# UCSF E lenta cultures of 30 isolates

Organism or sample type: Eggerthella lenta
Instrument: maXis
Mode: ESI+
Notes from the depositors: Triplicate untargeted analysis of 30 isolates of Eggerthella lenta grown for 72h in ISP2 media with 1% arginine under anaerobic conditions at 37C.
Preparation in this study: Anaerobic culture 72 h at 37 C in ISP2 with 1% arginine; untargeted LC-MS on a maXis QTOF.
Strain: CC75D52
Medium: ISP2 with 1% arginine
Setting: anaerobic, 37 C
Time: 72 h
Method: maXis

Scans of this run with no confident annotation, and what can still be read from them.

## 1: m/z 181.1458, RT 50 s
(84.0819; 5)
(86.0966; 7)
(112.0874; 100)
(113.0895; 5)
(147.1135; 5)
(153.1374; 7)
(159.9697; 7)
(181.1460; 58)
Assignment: Ion C9H17N4+, likely [M+H]+ of C9H16N4; structure open. This scan alone may not settle the call.
Peaks:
  84.0819: C5H10N+ (loss of C4H7N3)
  86.0966: C5H12N+ (loss of C4H5N3)
  112.0874: C5H10N3+ (loss of C4H7N)
  181.1460: precursor

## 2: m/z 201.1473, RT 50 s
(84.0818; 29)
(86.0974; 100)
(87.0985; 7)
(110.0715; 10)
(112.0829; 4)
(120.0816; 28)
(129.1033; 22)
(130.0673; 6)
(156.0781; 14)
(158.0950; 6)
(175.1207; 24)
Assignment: By mass alone: 129.1033 C6H13N2O+.

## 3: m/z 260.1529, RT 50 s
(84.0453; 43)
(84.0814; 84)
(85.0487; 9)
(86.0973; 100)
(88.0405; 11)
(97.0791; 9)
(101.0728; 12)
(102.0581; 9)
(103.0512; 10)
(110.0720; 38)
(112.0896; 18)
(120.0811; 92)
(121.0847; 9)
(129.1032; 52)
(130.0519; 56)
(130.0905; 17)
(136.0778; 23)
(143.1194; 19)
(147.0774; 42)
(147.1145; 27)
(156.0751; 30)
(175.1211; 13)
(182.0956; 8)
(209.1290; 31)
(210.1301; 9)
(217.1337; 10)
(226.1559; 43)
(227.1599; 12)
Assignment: Tentative composition C13H18N5O+. This spectrum alone may not be enough to confirm it.
Candidates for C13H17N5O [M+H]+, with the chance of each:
  1,N6-Hydroxy-epoxyoctenal-adenine, CCCCCC(O)c1cnc2c3[nH]cnc3ncn12, p=31%
  not listed, p=69%
Peaks:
  84.0453: C4H6NO+ (loss of C9H12N4)
  84.0814: C5H10N+ (loss of C8H8N4O)
  86.0973: C5H12N+ (loss of C8H6N4O)
  110.0720: C5H8N3+ (loss of C8H10N2O)
  120.0811: C8H10N+ (loss of C5H8N4O)
  129.1032: C6H13N2O+ (loss of C7H5N3)
  130.0519: C8H6N2+•

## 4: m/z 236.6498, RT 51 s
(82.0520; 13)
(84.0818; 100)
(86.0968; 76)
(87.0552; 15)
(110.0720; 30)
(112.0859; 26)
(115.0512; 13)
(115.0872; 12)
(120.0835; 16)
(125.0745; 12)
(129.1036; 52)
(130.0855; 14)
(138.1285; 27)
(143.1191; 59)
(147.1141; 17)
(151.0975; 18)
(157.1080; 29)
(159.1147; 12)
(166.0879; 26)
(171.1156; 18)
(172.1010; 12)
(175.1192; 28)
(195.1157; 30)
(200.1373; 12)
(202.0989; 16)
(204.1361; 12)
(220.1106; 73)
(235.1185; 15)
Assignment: Not annotated.

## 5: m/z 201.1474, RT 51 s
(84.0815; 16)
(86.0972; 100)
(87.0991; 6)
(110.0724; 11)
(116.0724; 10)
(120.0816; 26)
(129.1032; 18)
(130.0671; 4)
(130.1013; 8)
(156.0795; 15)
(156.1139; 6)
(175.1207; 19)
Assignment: By mass alone: 129.1032 C6H13N2O+.

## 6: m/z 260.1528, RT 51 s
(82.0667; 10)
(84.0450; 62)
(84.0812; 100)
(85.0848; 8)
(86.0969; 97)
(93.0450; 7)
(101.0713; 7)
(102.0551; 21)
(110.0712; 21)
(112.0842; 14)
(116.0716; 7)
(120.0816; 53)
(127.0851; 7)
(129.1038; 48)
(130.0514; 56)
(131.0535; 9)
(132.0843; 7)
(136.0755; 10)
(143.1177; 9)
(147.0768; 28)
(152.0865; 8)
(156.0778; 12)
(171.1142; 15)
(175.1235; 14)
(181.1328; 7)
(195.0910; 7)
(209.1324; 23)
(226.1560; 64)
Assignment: By mass alone: 110.0712 C5H8N3+, 101.0713 C4H9N2O+, 93.0450 C5H5N2+, 86.0969 C5H12N+, 84.0812 C5H10N+, 84.0450 C4H6NO+.

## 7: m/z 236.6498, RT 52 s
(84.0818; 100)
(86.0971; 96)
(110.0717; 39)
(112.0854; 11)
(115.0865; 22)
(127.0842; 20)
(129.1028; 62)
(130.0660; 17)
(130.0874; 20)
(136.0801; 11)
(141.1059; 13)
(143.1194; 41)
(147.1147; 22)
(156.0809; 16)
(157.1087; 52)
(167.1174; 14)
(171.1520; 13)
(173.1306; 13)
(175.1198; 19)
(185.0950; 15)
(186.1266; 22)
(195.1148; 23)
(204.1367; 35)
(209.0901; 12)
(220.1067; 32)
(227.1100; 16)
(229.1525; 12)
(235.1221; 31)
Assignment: Unknown.

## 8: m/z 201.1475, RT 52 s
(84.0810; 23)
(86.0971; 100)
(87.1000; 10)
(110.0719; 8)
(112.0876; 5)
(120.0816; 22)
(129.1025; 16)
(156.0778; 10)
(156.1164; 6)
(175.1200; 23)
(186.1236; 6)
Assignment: No annotation.
